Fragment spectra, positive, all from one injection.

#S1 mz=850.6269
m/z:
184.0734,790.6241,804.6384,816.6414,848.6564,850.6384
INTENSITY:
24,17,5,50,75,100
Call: Ion formula probably C49H89NO8P+. A better scan would help confirm this. RT = 7.4 min

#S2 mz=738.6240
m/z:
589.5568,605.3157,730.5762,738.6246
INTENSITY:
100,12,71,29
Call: A weak lead: HexCer 38:1;O2, C44H85NO8, [M+H-H2O]+. Another ion of the same compound would help confirm this. Confidence 0.53. RT = 7.4 min

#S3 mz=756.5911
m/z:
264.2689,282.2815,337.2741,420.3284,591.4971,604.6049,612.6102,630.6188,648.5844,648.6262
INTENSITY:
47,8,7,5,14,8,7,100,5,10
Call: Ion formula C43H83NO7P+; adduct and structure open. A better scan would help confirm this. Confidence 0.90. RT = 7.9 min

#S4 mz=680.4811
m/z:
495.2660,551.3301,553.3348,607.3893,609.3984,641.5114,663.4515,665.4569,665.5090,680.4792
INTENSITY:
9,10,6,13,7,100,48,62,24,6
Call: Ion formula C42H67NO4P+; adduct and structure open. A better scan would help confirm this. Much of the strong signal is not assigned to this ion. RT = 7.6 min

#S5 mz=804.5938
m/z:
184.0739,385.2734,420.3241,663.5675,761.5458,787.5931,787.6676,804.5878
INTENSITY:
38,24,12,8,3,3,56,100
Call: Ion formula C47H83NO7P+; adduct and structure open. Class: Glycerophospholipids. Confidence 0.94. RT = 7.7 min

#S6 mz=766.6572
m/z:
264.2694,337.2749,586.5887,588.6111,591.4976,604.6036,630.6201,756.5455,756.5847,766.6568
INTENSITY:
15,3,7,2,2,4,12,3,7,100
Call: Precursor loses C6H10O5 to 604.6036. A weak lead: HexCer 40:1;O2, C46H89NO8, [M+H-H2O]+. Confidence 0.69. RT = 7.9 min

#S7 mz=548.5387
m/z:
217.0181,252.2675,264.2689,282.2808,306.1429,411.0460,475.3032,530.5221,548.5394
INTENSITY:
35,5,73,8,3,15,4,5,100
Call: Ion formula probably C36H70NO2+. Confidence 0.77. RT = 7.4 min

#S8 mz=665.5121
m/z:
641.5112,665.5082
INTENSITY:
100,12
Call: Ion formula C41H70NaO5+; adduct and structure open. Another ion of the same compound would help confirm this. RT = 7.6 min

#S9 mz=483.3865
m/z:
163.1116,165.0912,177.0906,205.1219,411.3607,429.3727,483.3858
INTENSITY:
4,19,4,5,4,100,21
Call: Candidate ion formulas, none certain: C29H55O3S+ (94% of fragment height); C32H51O3+ (87% of fragment height). RT = 7.6 min

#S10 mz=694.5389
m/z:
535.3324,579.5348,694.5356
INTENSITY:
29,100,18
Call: Ion formula probably C37H77NO8P+. RT = 7.3 min

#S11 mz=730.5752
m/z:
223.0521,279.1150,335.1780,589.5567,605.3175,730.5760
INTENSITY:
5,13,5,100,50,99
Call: Precursor loses C2H8NO4P to 589.5567. Ion formula probably C41H81NO7P+. Class: Glycerophospholipids. Confidence 0.87. RT = 7.4 min

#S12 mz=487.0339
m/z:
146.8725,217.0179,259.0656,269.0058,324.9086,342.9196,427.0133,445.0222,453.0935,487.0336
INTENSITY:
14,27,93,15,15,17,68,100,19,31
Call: Precursor loses C2H2O to 445.0222, C2H4O2 to 427.0133. RT = 7.5 min

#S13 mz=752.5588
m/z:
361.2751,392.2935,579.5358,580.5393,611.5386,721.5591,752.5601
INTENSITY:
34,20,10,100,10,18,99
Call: Likely the lipid PE O-38:5 (C43H78NO7P, [M+H]+). A better scan would help confirm this. Confidence 0.86. RT = 7.3 min

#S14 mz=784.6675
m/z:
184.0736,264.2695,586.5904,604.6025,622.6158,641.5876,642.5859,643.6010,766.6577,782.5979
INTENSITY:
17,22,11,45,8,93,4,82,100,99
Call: Precursor loses H2O to 766.6577, C6H12O6 to 604.6025. Likely the lipid HexCer 40:1;O2 (C46H89NO8, [M+H]+). Confidence 0.90. RT = 7.9 min

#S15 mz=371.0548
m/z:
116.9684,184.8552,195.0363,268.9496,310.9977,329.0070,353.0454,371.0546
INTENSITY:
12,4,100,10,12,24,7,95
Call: Reads as metal adduct ion. Confidence 0.78. RT = 7.8 min

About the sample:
Source: Mus musculus
Time: 10.1 months of age
Material: plasma
Method: QTOF positive mode
Treatment: Mediterranean diet (maternal)
Title: Metabolomics Workbench ST000779 - GNPS - Lipidomics pilot project for mice exposure to bisphenol A and high fat diets
